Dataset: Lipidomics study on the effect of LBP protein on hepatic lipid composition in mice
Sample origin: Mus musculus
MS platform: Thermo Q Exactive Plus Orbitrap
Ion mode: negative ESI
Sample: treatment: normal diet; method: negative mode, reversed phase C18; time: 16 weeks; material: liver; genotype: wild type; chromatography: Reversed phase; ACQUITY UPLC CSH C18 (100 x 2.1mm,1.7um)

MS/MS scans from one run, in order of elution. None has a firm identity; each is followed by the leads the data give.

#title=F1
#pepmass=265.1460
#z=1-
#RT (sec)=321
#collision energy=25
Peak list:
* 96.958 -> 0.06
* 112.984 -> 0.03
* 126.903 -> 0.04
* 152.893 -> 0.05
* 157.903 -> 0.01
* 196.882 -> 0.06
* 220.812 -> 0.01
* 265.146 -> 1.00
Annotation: Reads as inorganic or metal-containing ion. Confidence 0.80.

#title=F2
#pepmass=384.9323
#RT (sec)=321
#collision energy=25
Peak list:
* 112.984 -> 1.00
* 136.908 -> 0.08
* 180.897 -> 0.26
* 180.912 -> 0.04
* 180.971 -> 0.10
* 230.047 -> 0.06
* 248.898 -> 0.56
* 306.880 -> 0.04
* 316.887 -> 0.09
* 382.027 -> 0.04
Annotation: Reads as inorganic or metal-containing ion. Confidence 0.80.

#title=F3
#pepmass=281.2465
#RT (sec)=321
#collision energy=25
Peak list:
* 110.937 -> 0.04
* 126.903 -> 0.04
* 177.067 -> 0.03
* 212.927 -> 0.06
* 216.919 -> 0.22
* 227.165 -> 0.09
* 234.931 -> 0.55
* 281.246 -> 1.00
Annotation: Reads as inorganic or metal-containing ion. Confidence 0.80.

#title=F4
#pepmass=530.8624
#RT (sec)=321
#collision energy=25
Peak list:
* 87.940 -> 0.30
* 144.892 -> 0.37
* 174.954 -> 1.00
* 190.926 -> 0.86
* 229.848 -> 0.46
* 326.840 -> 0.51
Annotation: Reads as inorganic or metal-containing ion. Confidence 0.80.

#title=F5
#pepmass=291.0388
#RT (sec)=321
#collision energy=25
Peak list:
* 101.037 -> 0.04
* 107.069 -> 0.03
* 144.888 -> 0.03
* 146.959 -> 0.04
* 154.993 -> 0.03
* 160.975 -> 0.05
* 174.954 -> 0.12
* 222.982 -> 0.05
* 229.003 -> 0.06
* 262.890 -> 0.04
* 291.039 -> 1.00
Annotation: Reads as inorganic or metal-containing ion. This scan alone may not settle the call. Confidence 0.78.

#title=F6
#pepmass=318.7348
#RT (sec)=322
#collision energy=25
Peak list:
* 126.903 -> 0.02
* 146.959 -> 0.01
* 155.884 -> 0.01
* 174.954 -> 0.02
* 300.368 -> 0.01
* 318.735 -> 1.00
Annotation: Reads as inorganic or metal-containing ion. Confidence 0.65.

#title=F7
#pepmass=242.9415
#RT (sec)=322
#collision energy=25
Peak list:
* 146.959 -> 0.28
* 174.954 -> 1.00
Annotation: Reads as inorganic or metal-containing ion. This scan alone may not settle the call. Confidence 0.78.

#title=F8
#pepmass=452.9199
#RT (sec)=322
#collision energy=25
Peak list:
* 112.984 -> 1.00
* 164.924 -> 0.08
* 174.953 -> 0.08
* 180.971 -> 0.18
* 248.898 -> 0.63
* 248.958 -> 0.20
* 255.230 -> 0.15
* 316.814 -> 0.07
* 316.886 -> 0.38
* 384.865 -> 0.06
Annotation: Reads as inorganic or metal-containing ion. Confidence 0.80.

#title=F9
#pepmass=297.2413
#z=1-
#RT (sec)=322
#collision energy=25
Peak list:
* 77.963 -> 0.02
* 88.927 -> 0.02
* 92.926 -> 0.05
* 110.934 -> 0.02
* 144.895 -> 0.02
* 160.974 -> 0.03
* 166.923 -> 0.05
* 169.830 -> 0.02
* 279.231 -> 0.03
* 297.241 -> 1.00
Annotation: Composition C18H33O3-; not identified further. This scan alone may not settle the call.

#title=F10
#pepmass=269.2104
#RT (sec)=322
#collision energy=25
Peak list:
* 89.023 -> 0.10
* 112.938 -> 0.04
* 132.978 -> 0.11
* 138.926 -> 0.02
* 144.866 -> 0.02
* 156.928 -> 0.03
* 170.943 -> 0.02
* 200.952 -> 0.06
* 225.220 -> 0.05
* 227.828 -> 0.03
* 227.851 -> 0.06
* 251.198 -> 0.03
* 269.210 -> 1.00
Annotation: Composition C16H29O3-; not identified further. This scan alone may not settle the call.

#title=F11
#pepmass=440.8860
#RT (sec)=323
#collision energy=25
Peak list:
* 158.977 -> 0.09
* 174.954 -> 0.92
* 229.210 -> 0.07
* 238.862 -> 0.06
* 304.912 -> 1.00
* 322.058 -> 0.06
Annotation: Reads as inorganic or metal-containing ion. This scan alone may not settle the call. Confidence 0.78.

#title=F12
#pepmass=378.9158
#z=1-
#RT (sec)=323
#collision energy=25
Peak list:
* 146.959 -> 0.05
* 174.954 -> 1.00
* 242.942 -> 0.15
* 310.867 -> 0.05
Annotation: Reads as inorganic or metal-containing ion. Confidence 0.80.

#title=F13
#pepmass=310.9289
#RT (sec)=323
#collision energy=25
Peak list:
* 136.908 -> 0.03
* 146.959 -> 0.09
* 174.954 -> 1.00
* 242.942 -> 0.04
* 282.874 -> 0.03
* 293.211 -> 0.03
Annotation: Reads as inorganic or metal-containing ion. Confidence 0.80.

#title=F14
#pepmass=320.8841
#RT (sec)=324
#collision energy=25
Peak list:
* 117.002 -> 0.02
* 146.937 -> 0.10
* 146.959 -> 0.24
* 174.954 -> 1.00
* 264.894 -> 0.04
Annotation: Reads as inorganic or metal-containing ion. Confidence 0.80.

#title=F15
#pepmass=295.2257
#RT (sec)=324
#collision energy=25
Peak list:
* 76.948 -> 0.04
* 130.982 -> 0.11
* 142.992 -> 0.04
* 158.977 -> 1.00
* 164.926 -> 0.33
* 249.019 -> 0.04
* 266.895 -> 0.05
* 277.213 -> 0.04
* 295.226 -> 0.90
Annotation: Reads as inorganic or metal-containing ion. Confidence 0.80.

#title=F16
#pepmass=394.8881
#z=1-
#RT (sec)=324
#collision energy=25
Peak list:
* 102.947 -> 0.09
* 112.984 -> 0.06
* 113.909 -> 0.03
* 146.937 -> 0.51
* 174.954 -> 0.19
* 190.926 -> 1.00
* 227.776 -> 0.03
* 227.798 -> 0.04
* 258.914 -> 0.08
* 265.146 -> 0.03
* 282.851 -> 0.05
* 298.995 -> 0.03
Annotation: Reads as inorganic or metal-containing ion. Confidence 0.80.
